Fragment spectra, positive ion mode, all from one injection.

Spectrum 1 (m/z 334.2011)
**intense (30-100%)** 334.2039 [C19H28NO4+ precursor], 317.1749, 299.1647 [C19H23O3+ loss of H2O + NH3], 271.1699 [C18H23O2+ loss of CH5NO2], 253.1589 [C18H21O+ loss of CH7NO3]
**moderate (10-30%)** 317.1407, 316.1960, 281.1536, 257.1547 [C17H21O2+ loss of C2H7NO2], 243.1384 [C16H19O2+ loss of C3H9NO2], 239.1437 [C17H19O+ loss of C2H9NO3], 225.1640 [C17H21+], 225.1288 [C16H17O+], 215.1073 [C14H15O2+], 211.1486 [C16H19+], 199.1121 [C14H15O+], 185.1325 [C14H17+], 171.1173 [C13H15+], 161.0966 [C11H13O+], 133.1011 [C10H13+], 119.0858 [C9H11+], 105.0703 [C8H9+]
Call: C19H28NO4+; most likely C19H24O4 as [M+NH4]+. No structure assigned. Elutes at 8.8 min.

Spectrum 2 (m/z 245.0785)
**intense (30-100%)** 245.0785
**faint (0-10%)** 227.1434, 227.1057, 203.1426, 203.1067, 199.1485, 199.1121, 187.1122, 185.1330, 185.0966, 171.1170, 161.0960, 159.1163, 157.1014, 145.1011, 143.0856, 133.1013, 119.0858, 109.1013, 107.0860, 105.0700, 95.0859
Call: Tentative composition C12H14NaO4+. Elutes at 8.9 min.

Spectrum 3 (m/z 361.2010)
**intense (30-100%)** 361.2006 [C21H29O5+ precursor], 343.1902, 146.0964, 119.0861 [C9H11+], 97.0656 [C6H9O+], 82.0658
**moderate (10-30%)** 325.1800, 315.1959 [C20H27O3+ loss of CH2O2], 297.1856 [C20H25O2+ loss of CH2O2 + H2O], 283.1698 [C19H23O2+ loss of C2H6O3], 171.1171 [C13H15+], 145.1014, 133.1014 [C10H13+], 125.0602 [C7H9O2+], 109.1015 [C8H13+], 107.0862 [C8H11+], 105.0704 [C8H9+], 95.0861 [C7H11+], 95.0496 [C6H7O+], 93.0704 [C7H9+], 91.0548 [C7H7+], 81.0705 [C6H9+]
Call: Composition C21H29O5+; not identified further. Elutes at 8.9 min.

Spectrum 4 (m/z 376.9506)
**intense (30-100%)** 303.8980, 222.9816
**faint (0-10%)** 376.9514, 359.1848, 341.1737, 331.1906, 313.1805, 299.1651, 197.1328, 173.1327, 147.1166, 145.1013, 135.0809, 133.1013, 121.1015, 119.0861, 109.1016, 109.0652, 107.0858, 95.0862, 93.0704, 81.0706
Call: Fragments with one fitting formula: 133.1013 C10H13+, 107.0858 C8H11+. No formula scored well. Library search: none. Elutes at 8.9 min.

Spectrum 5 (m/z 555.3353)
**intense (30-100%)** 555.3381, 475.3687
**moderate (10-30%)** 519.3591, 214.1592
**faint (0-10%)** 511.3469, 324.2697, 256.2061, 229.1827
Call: Ranked ion formulas (unconfirmed): C33H48ClN2O3+ (86% of fragment height). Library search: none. Elutes at 9.0 min.

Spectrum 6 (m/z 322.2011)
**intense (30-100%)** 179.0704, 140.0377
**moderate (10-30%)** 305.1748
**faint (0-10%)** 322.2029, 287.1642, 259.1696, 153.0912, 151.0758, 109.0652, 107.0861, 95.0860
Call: C18H28NO4+; most likely C18H24O4 as [M+NH4]+. No structure assigned. Some main peaks are unassigned, so the spectrum may be mixed. Elutes at 9.0 min.

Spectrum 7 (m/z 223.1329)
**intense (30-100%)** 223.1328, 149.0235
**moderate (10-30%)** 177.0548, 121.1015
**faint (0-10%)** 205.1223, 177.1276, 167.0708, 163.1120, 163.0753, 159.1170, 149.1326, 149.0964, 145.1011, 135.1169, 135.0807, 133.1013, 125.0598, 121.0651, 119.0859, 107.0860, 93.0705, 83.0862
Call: C13H19O3+; most likely C13H18O3 as [M+H]+. No structure assigned. Some main peaks are unassigned, so the spectrum may be mixed. Elutes at 9.0 min.

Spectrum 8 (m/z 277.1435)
**intense (30-100%)** 277.1443 [C16H21O4+ precursor], 259.1334 [C16H19O3+ loss of H2O], 241.1223 [C16H17O2+ loss of 2 H2O], 235.1692, 231.1382 [C15H19O2+ loss of CH2O2], 217.1226 [C14H17O2+ loss of C2H4O2]
**moderate (10-30%)** 259.1691, 215.1069 [C14H15O2+ loss of C2H6O2], 213.1276 [C15H17O+ loss of CH2O2 + H2O], 203.1064 [C13H15O2+ loss of C3H6O2], 199.1121 [C14H15O+ loss of C2H6O3], 189.1275 [C13H17O+ loss of C3H4O3], 189.0914 [C12H13O2+ loss of C4H8O2], 175.1120 [C12H15O+], 171.1172 [C13H15+], 165.0912 [C10H13O2+], 159.1168 [C12H15+], 151.0753 [C9H11O2+], 121.1015 [C9H13+], 107.0859 [C8H11+], 105.0702 [C8H9+], 93.0703 [C7H9+]
Call: C16H21O4+; most likely C16H20O4 as [M+H]+. No structure assigned. Elutes at 9.0 min.
Ranked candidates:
0.21 CC1=C(C)C(=O)C(CCC2(C)CCC(=O)O2)=C(C)C1=O as [M+H]+
0.16 CC(=CCC1=C(C)C(=O)C(C)=C(C)C1=O)CCC(=O)O as [M+H]+
0.07 Tocopheronic acid, CC1=C(C)C(=O)C(CCC(C)(O)CCC(=O)O)=C(C)C1=O as [M+H-H2O]+
0.56 something else

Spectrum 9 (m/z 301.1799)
**intense (30-100%)** 301.1805 [C19H25O3+ precursor], 283.1697 [C19H23O2+ loss of H2O], 240.2326
**moderate (10-30%)** 265.1587 [C19H21O+ loss of 2 H2O], 255.1750 [C18H23O+ loss of CH2O2], 241.1226 [C16H17O2+ loss of C3H8O], 237.1643 [C18H21+ loss of CH2O2 + H2O], 199.1120 [C14H15O+], 197.1326 [C15H17+], 185.0968 [C13H13O+], 171.1171 [C13H15+], 157.1014 [C12H13+], 133.1016 [C10H13+], 121.1014 [C9H13+], 119.0857 [C9H11+], 95.0861 [C7H11+]
**faint (0-10%)** 283.1334, 241.1584, 227.1068 [C15H15O2+ loss of C4H10O], 213.1272 [C15H17O+ loss of C4H8O2], 123.1172 [C9H15+], 107.0862 [C8H11+]
Call: Composition C19H25O3+; not identified further. Elutes at 9.1 min.

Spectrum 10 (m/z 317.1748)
**intense (30-100%)** 317.1748 [C19H25O4+ precursor], 299.1644 [C19H23O3+ loss of H2O], 271.1700 [C18H23O2+ loss of CH2O2]
**moderate (10-30%)** 299.1987, 257.1544 [C17H21O2+ loss of C2H4O2], 253.1596 [C18H21O+ loss of CH2O2 + H2O], 243.1385 [C16H19O2+ loss of C3H6O2], 225.1645 [C17H21+ loss of C2H4O4], 197.1333 [C15H17+], 190.0632 [C11H10O3+•], 187.1116 [C13H15O+], 183.1177 [C14H15+], 173.0966 [C12H13O+], 171.1172 [C13H15+], 161.0968 [C11H13O+], 159.1173 [C12H15+], 157.1012 [C12H13+], 145.1017, 133.1013 [C10H13+], 119.0861 [C9H11+], 107.0863 [C8H11+], 105.0705 [C8H9+]
Call: C19H25O4+; most likely C19H24O4 as [M+H]+. No structure assigned. Elutes at 9.1 min.

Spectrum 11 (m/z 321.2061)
**intense (30-100%)** 321.2063 [C19H29O4+ precursor], 303.1959 [C19H27O3+ loss of H2O], 275.2008 [C18H27O2+ loss of CH2O2], 259.2059 [C18H27O+ loss of CH2O3], 257.1899, 189.1278 [C13H17O+]
**moderate (10-30%)** 303.1596, 217.1589 [C15H21O+], 201.1278 [C14H17O+], 187.1124 [C13H15O+], 175.1120 [C12H15O+], 173.1332 [C13H17+], 163.1111, 159.1170 [C12H15+], 147.1169 [C11H15+], 145.1014, 133.1017 [C10H13+], 121.1014 [C9H13+], 119.0859 [C9H11+], 109.1017 [C8H13+], 107.0861 [C8H11+], 95.0860 [C7H11+]
Call: C19H29O4+; most likely C19H28O4 as [M+H]+. No structure assigned. Elutes at 9.2 min.

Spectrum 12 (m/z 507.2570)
**intense (30-100%)** 507.2585 [C25H40NaO9+ precursor]
**moderate (10-30%)** 366.3027, 348.2900
**faint (0-10%)** 489.2704, 175.1121 [C12H15O+], 161.1333 [C12H17+], 161.0971 [C11H13O+], 159.1172 [C12H15+], 149.0965 [C10H13O+], 145.1024, 135.1174 [C10H15+], 135.0807 [C9H11O+], 133.1019 [C10H13+], 121.1020 [C9H13+], 119.0862 [C9H11+], 109.1016 [C8H13+], 109.0656 [C7H9O+], 107.0862 [C8H11+], 95.0863 [C7H11+], 95.0493 [C6H7O+], 93.0704 [C7H9+], 81.0705 [C6H9+]
Call: Composition C25H40NaO9+; not identified further. Another ion of the same compound would help confirm this. Elutes at 9.2 min.

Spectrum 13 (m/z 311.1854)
**intense (30-100%)** 237.1120, 209.1172 [C12H17O3+]
**moderate (10-30%)** 255.1225
**faint (0-10%)** 311.1853 [C17H27O5+ precursor], 293.1745, 191.1066 [C12H15O2+], 181.1222, 181.0495 [C9H9O4+], 153.0546 [C8H9O3+], 111.0443 [C6H7O2+]
Call: Tentative composition C17H27O5+. Elutes at 9.2 min.

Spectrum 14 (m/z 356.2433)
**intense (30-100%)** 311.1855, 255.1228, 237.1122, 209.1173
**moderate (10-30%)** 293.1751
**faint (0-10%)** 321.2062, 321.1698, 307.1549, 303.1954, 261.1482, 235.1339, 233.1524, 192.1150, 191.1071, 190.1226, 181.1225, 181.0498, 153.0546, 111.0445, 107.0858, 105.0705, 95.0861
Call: C19H34NO5+; most likely C19H30O5 as [M+NH4]+. No structure assigned. Elutes at 9.2 min.

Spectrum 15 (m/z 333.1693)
**intense (30-100%)** 333.1691 [C19H25O5+ precursor], 315.1963, 98.9847
**moderate (10-30%)** 315.1591, 297.1856, 287.2009, 287.1652 [C18H23O3+ loss of CH2O2], 273.1855, 269.1880, 269.1545 [C18H21O2+ loss of CH2O2 + H2O], 259.1331 [C16H19O3+ loss of C3H6O2], 255.1743 [C18H23O+ loss of CH2O4], 217.1227 [C14H17O2+], 213.1280 [C15H17O+], 176.9895, 173.1327 [C13H17+], 171.1172 [C13H15+], 159.1174 [C12H15+], 157.1015 [C12H13+], 121.1017 [C9H13+], 119.0858 [C9H11+], 107.0861 [C8H11+]
Call: Composition C19H25O5+; not identified further. This scan alone may not settle the call. Elutes at 9.3 min.

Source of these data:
Source given for the study: environmental samples
Instrument: Q Exactive
Preparation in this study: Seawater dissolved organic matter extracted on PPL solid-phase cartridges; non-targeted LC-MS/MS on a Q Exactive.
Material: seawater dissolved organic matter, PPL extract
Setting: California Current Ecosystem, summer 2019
Extract: PPL solid-phase extraction
Data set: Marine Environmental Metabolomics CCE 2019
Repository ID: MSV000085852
